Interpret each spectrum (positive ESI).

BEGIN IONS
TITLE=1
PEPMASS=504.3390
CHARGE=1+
70.065 1
73.029 2
73.065 14 C4H9O+
87.044 17 C4H7O2+
89.060 100 C4H9O2+
90.063 6
103.039 2
107.070 1
117.091 14 C6H13O2+
131.070 4
133.086 52
134.089 2
161.117 2
177.112 11 C8H17O4+
283.173 1
406.218 2
447.348 3
465.250 2
END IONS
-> Tentatively CCOCCOCCOCCOCCOCCOCCOCCOCCOCCOCCO (C22H46O11, [M+NH4]+). Likely class: Organooxygen compounds. Eluted at 3.3 min.
Ranked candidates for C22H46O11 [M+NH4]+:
- CCOCCOCCOCCOCCOCCOCCOCCOCCOCCOCCO 0.61
- OCCOCCOCCOCCOCCCCOCCOCCOCCOCCOCCO 0.03
- other 0.36

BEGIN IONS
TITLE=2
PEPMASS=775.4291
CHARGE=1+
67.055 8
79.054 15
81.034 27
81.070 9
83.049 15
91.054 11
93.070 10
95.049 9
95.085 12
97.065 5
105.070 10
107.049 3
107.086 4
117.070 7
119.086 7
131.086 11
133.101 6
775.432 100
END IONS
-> Low-mass fragments fit 131.086 C10H11+, 119.086 C9H11+, 117.070 C9H9+, 107.086 C8H11+, 107.049 C7H7O+, 105.070 C8H9+, 97.065 C6H9O+, 95.085 C7H11+, 95.049 C6H7O+, 93.070 C7H9+, 91.054 C7H7+, 83.049 C5H7O+, 81.070 C6H9+, 81.034 C5H5O+, 79.054 C6H7+, 67.055 C5H7+. Often a marker: 91.054 (benzyl or tropylium); isomers are possible. Formula: undetermined. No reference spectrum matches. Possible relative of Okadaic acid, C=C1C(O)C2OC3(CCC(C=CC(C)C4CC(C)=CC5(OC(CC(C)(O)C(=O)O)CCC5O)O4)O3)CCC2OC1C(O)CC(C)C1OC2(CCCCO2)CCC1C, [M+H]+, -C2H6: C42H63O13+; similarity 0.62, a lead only. Eluted at 3.3 min.

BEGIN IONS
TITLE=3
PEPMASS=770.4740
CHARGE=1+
59.050 11 C3H7O+
73.065 3
81.033 4
87.044 100 C4H7O2+
89.060 100 C4H9O2+
90.063 4
95.049 4
103.039 21 C4H7O3+
103.075 12 C5H11O2+
113.060 5 C6H9O2+
121.086 4 C5H13O3+
131.070 31 C6H11O3+
133.086 62
147.101 4
175.096 17 C8H15O4+
177.112 15 C8H17O4+
219.122 4 C10H19O5+
447.346 5
END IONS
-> Ion formula probably C33H72NO18+. Eluted at 3.3 min.

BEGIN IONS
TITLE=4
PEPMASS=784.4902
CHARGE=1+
59.050 2
73.029 1
73.065 3
87.044 25 C4H7O2+
89.060 100 C4H9O2+
90.063 2
103.039 3
107.070 2
113.060 1
117.091 3
131.070 6 C6H11O3+
133.086 58
134.089 1
175.097 3
177.112 14 C8H17O4+
219.123 1
221.139 2
447.348 2
END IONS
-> [M+NH4]+ of C34H70O18, probably HO-PEG17-OH, OCCOCCOCCOCCOCCOCCOCCOCCOCCOCCOCCOCCOCCOCCOCCOCCOCCO. Likely class: Organooxygen compounds. Eluted at 3.3 min.
Ranked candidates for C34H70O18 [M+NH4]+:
- HO-PEG17-OH, OCCOCCOCCOCCOCCOCCOCCOCCOCCOCCOCCOCCOCCOCCOCCOCCOCCO 0.87
- other 0.13

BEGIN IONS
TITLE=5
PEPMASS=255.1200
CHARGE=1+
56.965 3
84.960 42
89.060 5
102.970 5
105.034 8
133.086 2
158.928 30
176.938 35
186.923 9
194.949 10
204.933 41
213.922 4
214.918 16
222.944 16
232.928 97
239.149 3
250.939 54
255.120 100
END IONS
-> Reads as inorganic or metal-containing ion. Eluted at 3.4 min.

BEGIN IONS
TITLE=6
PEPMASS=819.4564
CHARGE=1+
67.055 21 C5H7+
79.054 57 C6H7+
81.034 100 C5H5O+
81.070 30 C6H9+
83.049 55 C5H7O+
91.054 34 C7H7+
93.070 35 C7H9+
95.049 48 C6H7O+
95.086 32 C7H11+
97.065 24 C6H9O+
105.070 38 C8H9+
107.049 22 C7H7O+
107.086 21 C8H11+
119.086 24 C9H11+
123.081 20 C8H11O+
129.070 24 C10H9+
131.086 53 C10H11+
819.459 80 C35H72NaO19+ precursor
END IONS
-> Likely formula C35H72O19 ([M+Na]+, ion C35H72NaO19+). This ion alone may not settle the call. Eluted at 3.4 min.

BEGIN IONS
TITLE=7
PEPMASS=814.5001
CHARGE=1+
59.050 11 C3H7O+
79.054 6 C6H7+
81.034 11 C5H5O+
83.049 6 C5H7O+
87.044 100 C4H7O2+
89.060 97 C4H9O2+
95.049 5 C6H7O+
103.039 20 C4H7O3+
103.075 12 C5H11O2+
105.070 4 C8H9+
113.060 5 C6H9O2+
131.070 24 C6H11O3+
131.086 4 C10H11+
133.086 58
175.097 15 C8H15O4+
177.113 16 C8H17O4+
219.123 4 C10H19O5+
447.349 5
END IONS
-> Likely formula C35H72O19 ([M+NH4]+, ion C35H76NO19+). This scan alone may not settle the call. Eluted at 3.4 min.
Ranked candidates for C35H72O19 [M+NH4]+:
- OCCOCCOCCOCCOCCOCCOCCOCCOCCOCCOCCOCCOCCOCCOCCOCCOCC(O)CO (in silico) 0.06
- OCCOCCOCCOCCOCC(COCCOCCOCCO)(COCCOCCOCCOCCO)COCCOCCOCCOCCO 0.04
- other 0.90

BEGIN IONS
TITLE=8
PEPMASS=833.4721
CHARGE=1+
55.055 4 C4H7+
67.055 6 C5H7+
79.054 19 C6H7+
81.034 23 C5H5O+
81.070 13 C6H9+
83.049 14 C5H7O+
89.060 4 C4H9O2+
91.054 7 C7H7+
95.049 5 C6H7O+
97.065 4 C6H9O+
105.070 5 C8H9+
107.049 5 C7H7O+
117.070 6 C9H9+
119.085 4 C9H11+
131.086 12 C10H11+
143.086 4 C11H11+
195.117 4 C15H15+
833.470 100 C36H74NaO19+ precursor
END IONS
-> Tentatively OCCOCCOCCOCCOCCOCCOCCOCCOCCOCCOCCOCCOCCOCCOCCOCCOCCOCCO (C36H74O19, [M+Na]+). Likely class: Organooxygen compounds. This ion alone may not settle the call. Eluted at 3.4 min.

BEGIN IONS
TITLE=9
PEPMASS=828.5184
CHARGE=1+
59.050 2
73.029 2
73.065 3
81.034 3
87.044 30 C4H7O2+
89.060 100 C4H9O2+
95.049 2
103.039 7 C4H7O3+
103.075 3
107.070 2
113.060 2
117.091 3
131.070 7 C6H11O3+
133.086 57
175.097 4
177.112 13 C8H17O4+
221.139 2
447.347 4
END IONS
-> [M+NH4]+ of C36H74O19, probably OCCOCCOCCOCCOCCOCCOCCOCCOCCOCCOCCOCCOCCOCCOCCOCCOCCOCCO. Likely class: Organooxygen compounds. Eluted at 3.4 min.
Ranked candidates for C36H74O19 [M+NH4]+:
- OCCOCCOCCOCCOCCOCCOCCOCCOCCOCCOCCOCCOCCOCCOCCOCCOCCOCCO 0.70
- other 0.30

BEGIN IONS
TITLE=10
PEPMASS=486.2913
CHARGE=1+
72.081 5
73.029 15 C3H5O2+
80.055 8
87.044 22 C4H7O2+
89.060 86 C4H9O2+
95.060 18
97.065 4
133.086 43
143.071 9 C7H11O3+
169.086 17 C9H13O3+
177.113 10 C8H17O4+
187.097 100 C9H15O4+
231.123 30 C11H19O5+
275.149 14
319.177 5
427.140 12
451.250 46
451.750 29
END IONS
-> Likely formula C21H40O11 ([M+NH4]+, ion C21H44NO11+). Eluted at 3.4 min.
Ranked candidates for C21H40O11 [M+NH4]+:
- O=C(O)CCCCCC(=O)OCCOCCOCCOCCOCCOCCOCCO (in silico) 0.16
- other 0.84

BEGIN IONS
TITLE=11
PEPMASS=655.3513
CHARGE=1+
81.034 1 C5H5O+
83.049 1 C5H7O+
87.044 2 C4H7O2+
89.060 11 C4H9O2+
109.005 2
131.086 1 C10H11+
133.086 4
135.021 1
153.032 1
595.331 2 C26H52NaO13+ loss of C2H4O2
655.352 100 C28H56NaO15+ precursor
END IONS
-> Likely formula C28H56O15 ([M+Na]+, ion C28H56NaO15+). This ion alone may not settle the call. Eluted at 3.4 min.

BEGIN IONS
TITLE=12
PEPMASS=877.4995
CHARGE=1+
55.055 13 C4H7+
67.055 13 C5H7+
79.054 55 C6H7+
81.034 100 C5H5O+
81.070 36 C6H9+
83.049 43 C5H7O+
91.054 37 C7H7+
93.070 31 C7H9+
95.049 34 C6H7O+
95.086 20 C7H11+
97.065 13 C6H9O+
105.070 39 C8H9+
107.085 13 C8H11+
117.070 13 C9H9+
123.080 12 C8H11O+
131.085 39 C10H11+
135.081 21 C9H11O+
877.496 86 C40H77O20+ precursor
END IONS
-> Ion formula probably C40H77O20+. This ion alone may not settle the call. Eluted at 3.5 min.

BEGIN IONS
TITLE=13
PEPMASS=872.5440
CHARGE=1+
59.050 3
73.065 3
79.054 2
81.034 4 C5H5O+
83.049 3
87.044 31 C4H7O2+
89.060 100 C4H9O2+
93.070 2
95.049 3
103.039 7 C4H7O3+
107.070 3
117.091 2
131.070 8 C6H11O3+
133.086 56
175.097 5 C8H15O4+
177.112 12 C8H17O4+
221.138 2
447.348 5 C28H47O4+
END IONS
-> [M+NH4]+ of C38H78O20, probably OCCOCCOCCOCCOCCOCCOCCOCCOCCOCCOCCOCCOCCOCCOCCOCCOCCOCCOCCO. Likely class: Organooxygen compounds. Eluted at 3.5 min.
Ranked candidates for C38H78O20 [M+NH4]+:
- OCCOCCOCCOCCOCCOCCOCCOCCOCCOCCOCCOCCOCCOCCOCCOCCOCCOCCOCCO 0.72
- other 0.28

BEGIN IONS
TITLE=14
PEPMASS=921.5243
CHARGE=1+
55.055 17 C4H7+
67.055 16 C5H7+
79.054 62 C6H7+
81.034 100 C5H5O+
81.070 37 C6H9+
83.049 48 C5H7O+
91.054 48 C7H7+
93.070 28 C7H9+
95.049 46 C6H7O+
95.086 36 C7H11+
97.065 30 C6H9O+
105.070 45 C8H9+
107.049 16 C7H7O+
109.065 14 C7H9O+
117.070 16 C9H9+
123.080 15 C8H11O+
131.086 43 C10H11+
921.524 75 C40H82NaO21+ precursor
END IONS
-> Tentatively OCCOCCOCCOCCOCCOCCOCCOCCOCCOCCOCCOCCOCCOCCOCCOCCOCCOCCOCCOCCO (C40H82O21, [M+Na]+). This scan alone may not settle the call. Eluted at 3.5 min.
Ranked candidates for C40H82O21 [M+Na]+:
- OCCOCCOCCOCCOCCOCCOCCOCCOCCOCCOCCOCCOCCOCCOCCOCCOCCOCCOCCOCCO 0.60
- other 0.40

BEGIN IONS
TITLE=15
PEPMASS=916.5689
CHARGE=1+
73.029 2
73.065 4
79.054 2
81.034 3
83.049 2
87.044 27 C4H7O2+
89.060 100 C4H9O2+
95.049 2
103.039 2
107.070 2
113.060 2
117.091 3
131.070 6 C6H11O3+
133.086 54
175.097 4
177.112 13 C8H17O4+
221.138 2
447.347 5 C28H47O4+
END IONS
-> [M+NH4]+ of C40H82O21, probably OCCOCCOCCOCCOCCOCCOCCOCCOCCOCCOCCOCCOCCOCCOCCOCCOCCOCCOCCOCCO. Likely class: Organooxygen compounds. Eluted at 3.5 min.
Ranked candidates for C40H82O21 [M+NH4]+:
- OCCOCCOCCOCCOCCOCCOCCOCCOCCOCCOCCOCCOCCOCCOCCOCCOCCOCCOCCOCCO 0.77
- other 0.23

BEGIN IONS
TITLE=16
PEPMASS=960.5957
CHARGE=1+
67.055 5 C5H7+
79.054 8 C6H7+
81.034 17 C5H5O+
81.070 6 C6H9+
83.049 8 C5H7O+
87.044 36 C4H7O2+
89.060 100 C4H9O2+
91.054 8 C7H7+
93.070 5 C7H9+
95.049 8 C6H7O+
103.039 10 C4H7O3+
105.070 6 C8H9+
107.049 6 C7H7O+
129.070 5 C10H9+
131.070 8 C6H11O3+
131.085 10 C10H11+
133.086 51
177.112 14 C8H17O4+
END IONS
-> [M+NH4]+ of C42H86O22, probably OCCOCCOCCOCCOCCOCCOCCOCCOCCOCCOCCOCCOCCOCCOCCOCCOCCOCCOCCOCCOCCO. This scan alone may not settle the call. Eluted at 3.6 min.
Ranked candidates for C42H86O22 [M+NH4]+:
- OCCOCCOCCOCCOCCOCCOCCOCCOCCOCCOCCOCCOCCOCCOCCOCCOCCOCCOCCOCCOCCO 0.71
- other 0.29

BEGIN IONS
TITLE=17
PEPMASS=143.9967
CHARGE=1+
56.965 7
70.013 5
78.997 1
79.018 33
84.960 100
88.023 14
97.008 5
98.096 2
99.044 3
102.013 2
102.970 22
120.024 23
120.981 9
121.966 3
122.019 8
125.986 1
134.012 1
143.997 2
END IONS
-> Reads as inorganic or metal-containing ion. This scan alone may not settle the call. Eluted at 3.6 min.

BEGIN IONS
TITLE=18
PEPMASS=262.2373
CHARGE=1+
57.070 1
70.065 4 C4H8N+
71.086 1
84.960 2
88.076 10 C4H10NO+
102.091 7 C5H12NO+
124.076 1
125.096 1
156.175 1
200.201 51 C12H26NO+ loss of C2H6O2
201.204 2
225.049 3
234.055 1
239.047 5
244.227 3 C14H30NO2+ loss of H2O
244.936 3
248.052 2
262.237 100 C14H32NO3+ precursor
END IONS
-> Tentatively 2-[2-(2-hydroxyethoxy)ethyl-octylamino]ethanol, CCCCCCCCN(CCO)CCOCCO (C14H31NO3, [M+H]+). Likely class: Organonitrogen compounds. Eluted at 3.6 min.
Ranked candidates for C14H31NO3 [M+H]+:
- 2-[2-(2-hydroxyethoxy)ethyl-octylamino]ethanol, CCCCCCCCN(CCO)CCOCCO 0.69
- other 0.31

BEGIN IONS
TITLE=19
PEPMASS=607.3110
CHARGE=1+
87.044 14 C4H7O2+
89.060 23
133.086 13
177.112 4
180.102 7 C10H14NO2+
299.137 5
330.157 6
331.165 13 C18H23N2O4+
346.193 4
348.208 4
358.152 23 C19H22N2O5+•
359.160 100 C19H23N2O5+
360.164 10
464.218 10 C26H30N3O5+
465.226 6
482.228 22 C26H32N3O6+
483.235 6
589.303 4 C33H41N4O6+ loss of H2O
END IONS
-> Ion formula probably C33H43N4O7+. This scan alone may not settle the call. Eluted at 3.7 min.
Ranked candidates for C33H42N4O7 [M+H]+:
- CCC1=C(C)C(Cc2[nH]c(CC3=C(CCC(=O)O)C(=CO)C(C=C4NC(=O)C(C)C4CC)N3)c(CCC(=O)O)c2C)=NC1=O 0.09
- C=CC1=C(C)C(Cc2[nH]c(Cc3[nH]c(C=C4NC(=O)C(C)C4CC)c(C)c3CC(O)C(=O)O)c(CCC(=O)O)c2C)NC1=O 0.03
- CCC1=C(C)C(Cc2[nH]c(CC34NC(C=C5NC(=O)C(C)C5CC)=C(C)C3(CCC(=O)O)O4)c(CCC(=O)O)c2C)=NC1=O 0.03
- other 0.85

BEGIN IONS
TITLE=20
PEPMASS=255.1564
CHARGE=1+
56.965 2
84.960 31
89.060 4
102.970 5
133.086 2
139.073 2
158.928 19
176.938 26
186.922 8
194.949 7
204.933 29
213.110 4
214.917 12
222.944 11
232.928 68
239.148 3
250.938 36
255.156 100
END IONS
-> Reads as inorganic or metal-containing ion. Eluted at 3.7 min.

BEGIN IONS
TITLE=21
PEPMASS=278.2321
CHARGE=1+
58.066 4 C3H8N+
74.060 3 C3H8NO+
81.070 5 C6H9+
86.060 4 C4H8NO+
88.076 6 C4H10NO+
95.085 4 C7H11+
104.071 2 C4H10NO2+
123.080 9 C8H11O+
132.102 2 C6H14NO2+
141.091 10 C8H13O2+
166.108 4 C6H16NO4+
186.185 34 C11H24NO+ loss of C3H8O3
199.133 5
201.112 4
230.211 11 C13H28NO2+ loss of CH4O2
236.949 3
260.222 2 C14H30NO3+ loss of H2O
278.232 100 C14H32NO4+ precursor
END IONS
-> Likely formula C14H31NO4 ([M+H]+, ion C14H32NO4+). Likely class: Organonitrogen compounds. This scan alone may not settle the call. Eluted at 3.7 min.
Ranked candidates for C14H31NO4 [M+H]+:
- CCCCCCCC[N+]([O-])(CCO)CCOCCO (in silico) 0.15
- 3-[2,3-dihydroxypropyl(octyl)amino]propane-1,2-diol, CCCCCCCCN(CC(O)CO)CC(O)CO 0.03
- other 0.82

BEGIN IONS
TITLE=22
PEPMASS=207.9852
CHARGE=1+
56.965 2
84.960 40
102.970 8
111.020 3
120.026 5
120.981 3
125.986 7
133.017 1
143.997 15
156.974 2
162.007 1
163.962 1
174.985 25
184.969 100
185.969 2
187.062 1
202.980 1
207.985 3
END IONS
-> Reads as inorganic or metal-containing ion. Eluted at 3.7 min.

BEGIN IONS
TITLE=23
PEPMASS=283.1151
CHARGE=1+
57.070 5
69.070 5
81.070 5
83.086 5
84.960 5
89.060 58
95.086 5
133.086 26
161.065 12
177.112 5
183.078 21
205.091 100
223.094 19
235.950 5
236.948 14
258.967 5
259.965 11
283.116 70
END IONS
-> Likely formula C12H20O6 ([M+Na]+, ion C12H20NaO6+). Eluted at 3.7 min.

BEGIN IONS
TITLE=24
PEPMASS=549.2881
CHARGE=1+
71.049 2 C4H7O+
73.029 2 C3H5O2+
81.070 2 C6H9+
87.044 6 C4H7O2+
89.060 23 C4H9O2+
99.080 3 C6H11O+
133.086 10
144.077 2
166.090 2
177.112 3 C8H17O4+
188.103 2
210.117 2
283.174 1 C12H27O7+
375.200 2
447.347 1
503.283 1 C23H44NaO10+ loss of CH2O2
515.273 1
549.288 100 C24H46NaO12+ precursor
END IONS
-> Tentatively O=C(CCCCCCC(=O)OCCOCCOCCOCCO)OCCOCCOCCOCCO (C24H46O12, [M+Na]+). This ion alone may not settle the call. Eluted at 3.8 min.

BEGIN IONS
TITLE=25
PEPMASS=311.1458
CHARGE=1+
81.070 5 C6H9+
85.029 7 C4H5O2+
95.086 7 C7H11+
107.085 7 C8H11+
108.044 5
109.101 6 C8H13+
113.060 7 C6H9O2+
151.112 10 C10H15O+
156.077 7
169.123 6 C10H17O2+
191.104 8 C10H16NaO2+
251.125 28 C12H20NaO4+ loss of C2H4O2
259.136 12
260.934 5
264.084 6
287.932 8
288.928 16
311.147 100 C14H24NaO6+ precursor
END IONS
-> Ion formula probably C14H24NaO6+. Eluted at 3.8 min.
Ranked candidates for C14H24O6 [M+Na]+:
- 4,7-diacetyloxyoctyl acetate, CC(=O)OCCCC(CCC(C)OC(C)=O)OC(C)=O 0.08
- C=C(C)C(O)CCC(C)(OC(C)=O)C(O)COC(C)=O (in silico) 0.03
- other 0.89

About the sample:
Organism or sample type: Homo sapiens
Acquired on: Q Exactive
Study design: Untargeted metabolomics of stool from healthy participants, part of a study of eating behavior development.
Clinical group: healthy
Extract: ethanol-water (9:1)
Method: C18 RP-UHPLC, Q Exactive, positive mode
Material: stool
Study: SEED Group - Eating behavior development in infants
Tags: Metabolomics
